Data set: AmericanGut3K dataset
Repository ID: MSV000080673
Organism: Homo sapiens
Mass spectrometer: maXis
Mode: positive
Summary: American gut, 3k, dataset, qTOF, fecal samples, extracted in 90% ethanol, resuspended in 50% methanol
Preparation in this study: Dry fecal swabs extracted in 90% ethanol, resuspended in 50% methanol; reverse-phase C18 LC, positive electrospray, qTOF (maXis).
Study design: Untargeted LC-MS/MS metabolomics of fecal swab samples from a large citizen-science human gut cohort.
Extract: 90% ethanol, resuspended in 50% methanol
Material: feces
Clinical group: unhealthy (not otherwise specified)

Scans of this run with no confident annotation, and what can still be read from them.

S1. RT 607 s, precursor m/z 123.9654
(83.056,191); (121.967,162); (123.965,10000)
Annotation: Reads as inorganic or metal-containing ion. A better scan would help confirm this.

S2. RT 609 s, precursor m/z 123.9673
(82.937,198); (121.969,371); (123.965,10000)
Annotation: Reads as inorganic or metal-containing ion. A better scan would help confirm this.

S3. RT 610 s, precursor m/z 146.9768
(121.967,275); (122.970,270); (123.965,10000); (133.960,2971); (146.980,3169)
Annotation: Reads as inorganic or metal-containing ion.

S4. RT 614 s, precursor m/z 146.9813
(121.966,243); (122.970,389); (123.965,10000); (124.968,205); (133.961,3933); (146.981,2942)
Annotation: Reads as inorganic or metal-containing ion.

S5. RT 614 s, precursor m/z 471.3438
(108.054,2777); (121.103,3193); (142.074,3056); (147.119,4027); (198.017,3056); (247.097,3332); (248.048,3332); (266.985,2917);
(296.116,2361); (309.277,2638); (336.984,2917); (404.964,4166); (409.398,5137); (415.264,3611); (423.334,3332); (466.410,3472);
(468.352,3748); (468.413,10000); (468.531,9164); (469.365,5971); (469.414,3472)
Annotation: Tentative composition C30H47O4+. A better scan would help confirm this.

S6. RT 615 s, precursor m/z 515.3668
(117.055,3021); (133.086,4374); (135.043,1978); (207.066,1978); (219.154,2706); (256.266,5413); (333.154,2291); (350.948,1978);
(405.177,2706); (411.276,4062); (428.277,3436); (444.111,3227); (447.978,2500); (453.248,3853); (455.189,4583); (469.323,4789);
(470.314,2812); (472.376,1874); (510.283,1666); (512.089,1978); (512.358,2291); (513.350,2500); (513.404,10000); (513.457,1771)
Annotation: Neutral losses: C2H6O to 469.323. Small ions: 117.055 C5H9O3+. No formula scored well. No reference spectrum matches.

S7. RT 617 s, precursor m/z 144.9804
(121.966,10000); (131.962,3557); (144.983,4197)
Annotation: Reads as inorganic or metal-containing ion.

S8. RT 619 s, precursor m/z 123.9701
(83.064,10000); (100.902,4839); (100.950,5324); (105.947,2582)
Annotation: Reads as inorganic or metal-containing ion. A better scan would help confirm this.

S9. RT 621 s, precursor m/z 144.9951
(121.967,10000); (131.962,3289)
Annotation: Reads as inorganic or metal-containing ion.

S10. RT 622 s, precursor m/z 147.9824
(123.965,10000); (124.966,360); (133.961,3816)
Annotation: Reads as inorganic or metal-containing ion.

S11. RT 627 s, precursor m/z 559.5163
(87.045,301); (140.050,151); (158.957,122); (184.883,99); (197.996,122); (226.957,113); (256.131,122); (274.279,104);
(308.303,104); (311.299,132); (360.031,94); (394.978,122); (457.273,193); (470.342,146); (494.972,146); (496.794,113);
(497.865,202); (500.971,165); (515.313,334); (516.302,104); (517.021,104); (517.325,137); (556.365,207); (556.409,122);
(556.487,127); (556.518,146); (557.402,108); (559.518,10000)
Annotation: Tentative composition C34H68N2NaO2+. This ion alone may not settle the call.

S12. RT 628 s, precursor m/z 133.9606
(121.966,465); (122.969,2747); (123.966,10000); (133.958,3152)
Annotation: Reads as inorganic or metal-containing ion.

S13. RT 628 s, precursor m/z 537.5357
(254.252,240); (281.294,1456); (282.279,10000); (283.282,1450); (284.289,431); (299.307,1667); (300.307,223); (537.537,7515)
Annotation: Tentatively N-[2-(hexadecanoylamino)ethyl]hexadecanamide, CCCCCCCCCCCCCCCC(=O)NCCNC(=O)CCCCCCCCCCCCCCC or a related isomer (C34H68N2O2, [M+H]+). Likely class: Fatty Acyls.
Candidates for C34H68N2O2 [M+H]+, with the chance of each: N-[2-(hexadecanoylamino)ethyl]hexadecanamide, CCCCCCCCCCCCCCCC(=O)NCCNC(=O)CCCCCCCCCCCCCCC: 68%; none of these: 32%
Annotated peaks: 537.537 = precursor; 299.307 = C18H39N2O+; 282.279 = C18H36NO+; 281.294 = C18H37N2+

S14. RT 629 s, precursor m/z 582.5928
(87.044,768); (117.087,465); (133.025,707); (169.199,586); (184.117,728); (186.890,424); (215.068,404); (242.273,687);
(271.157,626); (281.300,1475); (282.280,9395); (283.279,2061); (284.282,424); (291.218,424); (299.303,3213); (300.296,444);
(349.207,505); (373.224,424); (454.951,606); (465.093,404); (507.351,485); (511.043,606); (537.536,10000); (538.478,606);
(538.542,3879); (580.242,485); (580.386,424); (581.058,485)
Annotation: Tentative composition C36H76N3O2+. A better scan would help confirm this.
Candidates for C36H72N2O2 [M+NH4]+, with the chance of each: N-[2-(hexadecanoylamino)ethyl]octadecanamide, CCCCCCCCCCCCCCCCCC(=O)NCCNC(=O)CCCCCCCCCCCCCCC: 30%; none of these: 70%
Annotated peaks: 537.536 = C34H69N2O2+ (C2H7N lost); 282.280 = C18H36NO+; 87.044 = C4H7O2+
